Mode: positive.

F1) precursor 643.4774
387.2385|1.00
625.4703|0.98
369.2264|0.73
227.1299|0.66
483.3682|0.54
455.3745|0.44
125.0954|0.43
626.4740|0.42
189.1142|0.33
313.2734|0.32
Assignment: The ion is C36H67O9+. Retention time: 8.0 min.

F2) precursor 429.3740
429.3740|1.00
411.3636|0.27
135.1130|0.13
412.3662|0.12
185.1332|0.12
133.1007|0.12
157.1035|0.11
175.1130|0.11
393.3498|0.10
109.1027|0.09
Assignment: Ion formula probably C29H49O2+. Retention time: 8.3 min.

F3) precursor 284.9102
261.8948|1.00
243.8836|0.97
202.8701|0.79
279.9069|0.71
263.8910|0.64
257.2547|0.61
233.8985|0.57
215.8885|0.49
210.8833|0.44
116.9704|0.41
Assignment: Reads as inorganic or metal-containing ion. Retention time: 8.6 min.

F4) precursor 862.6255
264.2691|1.00 C18H34N+
520.5115|0.70
844.6146|0.27 C46H86NO12+ (H2O lost)
521.5119|0.26
265.2727|0.21
845.6203|0.15 C46H87NO12+•
282.2797|0.13
252.2663|0.10
502.4959|0.06 C34H64NO+
846.6131|0.04
Assignment: Tentatively the lipid Hex2Cer 34:1;O2 (C46H87NO13, [M+H]+). A better scan would help confirm this. Retention time: 8.4 min.

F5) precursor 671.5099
387.2365|1.00 C17H37N2NaO4P+
369.3493|0.96
369.2294|0.81
653.4942|0.80
227.1296|0.79
483.4023|0.68
341.3059|0.65
125.0964|0.62 C8H13O+
97.1024|0.44
83.0851|0.43 C6H11+
Assignment: Tentatively the lipid PE-Cer 33:0;O2 (C35H73N2O6P, [M+Na]+). This ion alone may not settle the call. Retention time: 8.5 min.

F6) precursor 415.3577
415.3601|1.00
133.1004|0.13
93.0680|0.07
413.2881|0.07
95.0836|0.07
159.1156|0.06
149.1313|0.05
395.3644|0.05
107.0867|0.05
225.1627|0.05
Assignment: Small ions: 133.1004 C10H13+. Retention time: 8.1 min.

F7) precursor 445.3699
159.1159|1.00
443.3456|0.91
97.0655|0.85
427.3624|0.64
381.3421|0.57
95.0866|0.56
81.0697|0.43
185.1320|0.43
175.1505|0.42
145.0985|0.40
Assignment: Small ions: 81.0697 C6H9+. Retention time: 8.0 min.

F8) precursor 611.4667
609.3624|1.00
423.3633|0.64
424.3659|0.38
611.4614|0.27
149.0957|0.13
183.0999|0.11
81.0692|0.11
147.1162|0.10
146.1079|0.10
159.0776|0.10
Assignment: The ion is C39H63O5+. A better scan would help confirm this. Retention time: 8.6 min.

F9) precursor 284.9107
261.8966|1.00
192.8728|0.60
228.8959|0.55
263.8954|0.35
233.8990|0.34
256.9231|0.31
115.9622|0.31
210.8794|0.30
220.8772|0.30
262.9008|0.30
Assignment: Reads as inorganic or metal-containing ion. Retention time: 8.2 min.

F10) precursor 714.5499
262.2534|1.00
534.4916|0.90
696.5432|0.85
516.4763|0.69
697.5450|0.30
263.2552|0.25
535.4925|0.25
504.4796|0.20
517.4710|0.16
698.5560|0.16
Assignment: Ion formula probably C40H76NO9+. A better scan would help confirm this. Retention time: 8.3 min.

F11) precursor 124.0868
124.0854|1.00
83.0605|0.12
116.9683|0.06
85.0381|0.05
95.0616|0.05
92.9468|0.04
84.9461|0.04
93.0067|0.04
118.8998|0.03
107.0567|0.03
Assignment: Ion formula probably C6H10N3+. Retention time: 8.3 min.

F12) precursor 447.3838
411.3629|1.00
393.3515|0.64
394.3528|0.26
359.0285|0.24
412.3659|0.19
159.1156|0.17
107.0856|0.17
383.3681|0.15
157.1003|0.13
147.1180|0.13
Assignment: Likely formula C29H50O3 ([M+H]+, ion C29H51O3+). Retention time: 8.5 min.

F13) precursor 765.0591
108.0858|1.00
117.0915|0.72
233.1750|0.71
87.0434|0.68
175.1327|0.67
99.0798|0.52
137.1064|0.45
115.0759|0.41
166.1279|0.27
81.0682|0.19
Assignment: Small ions: 99.0798 C6H11O+, 87.0434 C4H7O2+. Retention time: 8.5 min.

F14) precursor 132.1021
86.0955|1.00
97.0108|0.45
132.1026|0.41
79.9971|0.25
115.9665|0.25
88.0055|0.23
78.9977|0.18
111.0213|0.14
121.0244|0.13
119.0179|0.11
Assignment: [M+H]+ of C6H13NO2; a weak lead is Leucine, CC(C)CC(N)C(=O)O or something close to it. Some main peaks are unassigned, so the spectrum may be mixed. Retention time: 8.2 min.

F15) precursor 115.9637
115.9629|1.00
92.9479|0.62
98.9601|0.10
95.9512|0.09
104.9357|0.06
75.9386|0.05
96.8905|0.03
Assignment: Reads as inorganic or metal-containing ion. Retention time: 8.5 min.

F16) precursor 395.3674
395.3682|1.00 C29H47+ (precursor)
145.1013|0.34 C11H13+
159.1162|0.28 C12H15+
81.0699|0.27 C6H9+
133.1009|0.21 C10H13+
147.1171|0.20 C11H15+
95.0854|0.15 C7H11+
131.0845|0.12 C10H11+
173.1324|0.10 C13H17+
111.1168|0.08 C8H15+
Assignment: Ion formula probably C29H47+. Class: Steroids and steroid derivatives. Retention time: 8.1 min.
Possible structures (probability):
  Ikshusterol, CCC(CCC(C)C1CCC2C3C(O)C=C4CC(O)CCC4(C)C3CCC12C)C(C)C as [M+H-2H2O]+: 0.19
  Stigmast-4-ene-3,6-diol, CCC(CCC(C)C1CCC2C3CC(O)C4=CC(O)CCC4(C)C3CCC12C)C(C)C as [M+H-2H2O]+: 0.04
  CCC(CCC(C)C1CCC2C3C=CC4=CC=CCC4(C)C3CCC12C)C(C)C as [M+H]+: 0.04
  other: 0.73

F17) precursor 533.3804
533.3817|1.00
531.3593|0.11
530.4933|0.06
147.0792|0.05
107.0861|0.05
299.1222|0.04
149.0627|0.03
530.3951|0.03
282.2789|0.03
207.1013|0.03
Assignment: Not annotated. Retention time: 8.4 min.

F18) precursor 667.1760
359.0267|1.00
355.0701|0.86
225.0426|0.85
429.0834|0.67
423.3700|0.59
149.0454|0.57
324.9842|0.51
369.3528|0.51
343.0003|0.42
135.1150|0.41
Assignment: Reads as siloxane background ion. A better scan would help confirm this. Retention time: 8.5 min.

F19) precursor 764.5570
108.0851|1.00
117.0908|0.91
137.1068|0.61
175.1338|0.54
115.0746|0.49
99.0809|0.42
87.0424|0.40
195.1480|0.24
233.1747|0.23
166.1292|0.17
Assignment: Small ions: 137.1068 C8H13N2+, 117.0908 C6H13O2+. Retention time: 8.5 min.

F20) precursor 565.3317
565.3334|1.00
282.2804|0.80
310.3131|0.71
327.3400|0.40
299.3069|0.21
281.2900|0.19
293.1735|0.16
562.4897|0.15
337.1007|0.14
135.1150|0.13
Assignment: Ion formula probably C38H45O4+. Some main peaks are unassigned, so the spectrum may be mixed. Retention time: 8.4 min.

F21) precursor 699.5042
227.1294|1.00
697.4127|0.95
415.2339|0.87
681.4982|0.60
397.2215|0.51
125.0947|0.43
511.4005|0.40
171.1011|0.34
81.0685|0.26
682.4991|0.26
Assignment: Small ions: 171.1011 C9H15O3+. Retention time: 8.4 min.

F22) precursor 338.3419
338.3418|1.00 C22H44NO+ (precursor)
321.3152|0.38 C22H41O+ (NH3 lost)
83.0850|0.22 C6H11+
97.1007|0.18 C7H13+
303.3064|0.16
111.1171|0.15 C8H15+
149.1338|0.12
135.1164|0.12 C10H15+
95.0849|0.11 C7H11+
114.0901|0.09
Assignment: Tentatively the lipid FA 22:1 amide (C22H43NO, [M+H]+). Retention time: 8.1 min.

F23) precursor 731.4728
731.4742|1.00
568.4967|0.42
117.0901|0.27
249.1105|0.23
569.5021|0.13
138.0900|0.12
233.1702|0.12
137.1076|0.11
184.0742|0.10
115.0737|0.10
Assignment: Small ions: 137.1076 C8H13N2+. Retention time: 8.2 min.

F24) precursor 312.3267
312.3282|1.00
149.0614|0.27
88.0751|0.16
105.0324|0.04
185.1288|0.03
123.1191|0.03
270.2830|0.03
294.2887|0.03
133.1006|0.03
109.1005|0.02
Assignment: Small ions: 109.1005 C8H13+, 88.0751 C4H10NO+. Retention time: 8.1 min.

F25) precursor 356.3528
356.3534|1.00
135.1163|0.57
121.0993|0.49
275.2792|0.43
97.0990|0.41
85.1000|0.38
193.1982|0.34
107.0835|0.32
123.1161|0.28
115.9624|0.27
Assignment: Ion formula probably C22H46NO2+. Some main peaks are unassigned, so the spectrum may be mixed. Retention time: 8.2 min.

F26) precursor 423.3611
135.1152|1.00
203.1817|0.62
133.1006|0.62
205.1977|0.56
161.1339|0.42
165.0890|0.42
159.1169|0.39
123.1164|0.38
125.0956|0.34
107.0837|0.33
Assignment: Small ions: 159.1169 C12H15+, 133.1006 C10H13+, 125.0956 C8H13O+, 123.1164 C9H15+. Retention time: 8.1 min.

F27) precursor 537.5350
282.2795|1.00 C18H36NO+
299.3071|0.42
281.2960|0.37
537.5402|0.28 C34H69N2O2+ (precursor)
283.2817|0.18
535.3815|0.07
300.3107|0.06
95.0857|0.05 C7H11+
311.2982|0.05
310.3041|0.04
Assignment: [M+H]+ of C34H68N2O2; a weak lead is N-[2-(hexadecanoylamino)ethyl]hexadecanamide, CCCCCCCCCCCCCCCC(=O)NCCNC(=O)CCCCCCCCCCCCCCC or something close to it. Class: Fatty Acyls. A better scan would help confirm this. Retention time: 8.5 min.
Possible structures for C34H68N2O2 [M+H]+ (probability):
  N-[2-(hexadecanoylamino)ethyl]hexadecanamide, CCCCCCCCCCCCCCCC(=O)NCCNC(=O)CCCCCCCCCCCCCCC: 0.63
  other: 0.37

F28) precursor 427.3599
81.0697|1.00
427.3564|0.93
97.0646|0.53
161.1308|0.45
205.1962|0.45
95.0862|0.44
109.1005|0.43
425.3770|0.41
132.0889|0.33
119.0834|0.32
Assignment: Small ions: 109.1005 C8H13+, 97.0646 C6H9O+, 81.0697 C6H9+. Retention time: 8.0 min.

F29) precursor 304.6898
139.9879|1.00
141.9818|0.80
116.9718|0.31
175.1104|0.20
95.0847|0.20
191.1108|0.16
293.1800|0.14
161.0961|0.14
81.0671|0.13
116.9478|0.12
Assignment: Unknown. Retention time: 8.3 min.

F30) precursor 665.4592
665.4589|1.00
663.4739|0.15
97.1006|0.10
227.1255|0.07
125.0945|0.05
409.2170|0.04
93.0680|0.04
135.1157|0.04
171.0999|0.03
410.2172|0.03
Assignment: The ion is C36H66NaO9+. This ion alone may not settle the call. Retention time: 8.0 min.

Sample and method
Species: Homo sapiens
Acquired on: maXis
Extract: 90% EtOH
Material: stool
Clinical group: born by C-section
Treatment: antibiotic use within <6 months
Project: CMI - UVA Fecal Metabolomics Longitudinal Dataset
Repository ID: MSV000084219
